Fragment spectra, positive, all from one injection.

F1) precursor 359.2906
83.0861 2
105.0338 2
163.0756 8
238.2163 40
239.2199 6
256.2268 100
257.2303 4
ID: Formula candidates: C19H39N2O4+ (75% of fragment height). Top candidate: [M+H]+ of C19H38N2O4. If C19H39N2O4+: peaks explained: 256.2268 C15H30NO2+, 238.2163 C15H28NO+, 163.0756 C10H11O2+. Elutes at 222 s.

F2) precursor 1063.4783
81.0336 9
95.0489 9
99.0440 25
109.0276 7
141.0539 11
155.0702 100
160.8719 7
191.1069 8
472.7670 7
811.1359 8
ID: By mass alone: 155.0702 C8H11O3+, 99.0440 C5H7O2+, 81.0336 C5H5O+. Elutes at 226 s.

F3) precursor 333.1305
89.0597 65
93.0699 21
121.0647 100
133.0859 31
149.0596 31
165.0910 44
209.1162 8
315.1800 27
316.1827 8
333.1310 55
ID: By mass alone: 133.0859 C6H13O3+, 121.0647 C8H9O+, 93.0699 C7H9+, 89.0597 C4H9O2+. Formula candidates: C16H22NaO6+ (67% of fragment height). Elutes at 227 s.

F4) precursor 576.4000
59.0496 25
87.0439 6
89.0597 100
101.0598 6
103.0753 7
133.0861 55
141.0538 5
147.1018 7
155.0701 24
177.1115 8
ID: By mass alone: 155.0701 C8H11O3+, 147.1018 C7H15O3+, 133.0861 C6H13O3+, 103.0753 C5H11O2+, 101.0598 C5H9O2+, 89.0597 C4H9O2+, 87.0439 C4H7O2+, 59.0496 C3H7O+. Elutes at 218 s.

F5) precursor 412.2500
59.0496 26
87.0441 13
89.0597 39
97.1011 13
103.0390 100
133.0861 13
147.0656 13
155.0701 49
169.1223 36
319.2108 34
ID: By mass alone: 169.1223 C10H17O2+, 155.0701 C8H11O3+, 133.0861 C6H13O3+, 103.0390 C4H7O3+, 97.1011 C7H13+, 89.0597 C4H9O2+, 87.0441 C4H7O2+, 59.0496 C3H7O+. Elutes at 221 s.

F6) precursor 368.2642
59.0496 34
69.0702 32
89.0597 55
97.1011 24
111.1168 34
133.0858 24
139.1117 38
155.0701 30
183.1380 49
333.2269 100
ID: Tentative composition C17H38NO7+. This spectrum alone may not be enough to confirm it. Confidence 0.61. Elutes at 229 s.
Ranked candidates for C17H34O7 [M+NH4]+: CCCCCCOCCOCCOCCOCCOCC(=O)OC (39%) | none of these (61%)
Annotated peaks: 59.0496: C3H7O+ | 69.0702: C5H9+ | 89.0597: C4H9O2+ | 97.1011: C7H13+ | 111.1168: C8H15+ | 133.0858: C6H13O3+ | 139.1117: C9H15O+ | 155.0701: C8H11O3+ | 183.1380: C11H19O2+ | 333.2269: C17H33O6+ loss of H2O + NH3

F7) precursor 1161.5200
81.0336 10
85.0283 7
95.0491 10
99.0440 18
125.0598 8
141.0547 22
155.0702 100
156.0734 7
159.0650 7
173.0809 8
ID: By mass alone: 155.0702 C8H11O3+, 141.0547 C7H9O3+, 125.0598 C7H9O2+, 99.0440 C5H7O2+, 95.0491 C6H7O+, 85.0283 C4H5O2+, 81.0336 C5H5O+. Elutes at 239 s.

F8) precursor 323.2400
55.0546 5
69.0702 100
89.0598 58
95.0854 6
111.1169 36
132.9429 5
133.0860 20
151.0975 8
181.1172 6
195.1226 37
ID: Tentative composition C16H35O6+. Confidence 0.50. Elutes at 214 s.
Annotated peaks: 55.0546: C4H7+ | 69.0702: C5H9+ | 89.0598: C4H9O2+ | 95.0854: C7H11+ | 111.1169: C8H15+ | 133.0860: C6H13O3+ | 151.0975: C6H15O4+ | 195.1226: C8H19O5+

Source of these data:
Organism or sample type: Homo sapiens
Acquired on: Q Exactive
Study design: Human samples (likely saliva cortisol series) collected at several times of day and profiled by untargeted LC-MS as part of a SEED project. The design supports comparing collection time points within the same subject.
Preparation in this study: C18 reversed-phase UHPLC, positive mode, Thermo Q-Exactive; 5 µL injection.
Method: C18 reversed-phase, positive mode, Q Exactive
Time: 16:00
Data set: SEED - - part 1 Jan 2018
MassIVE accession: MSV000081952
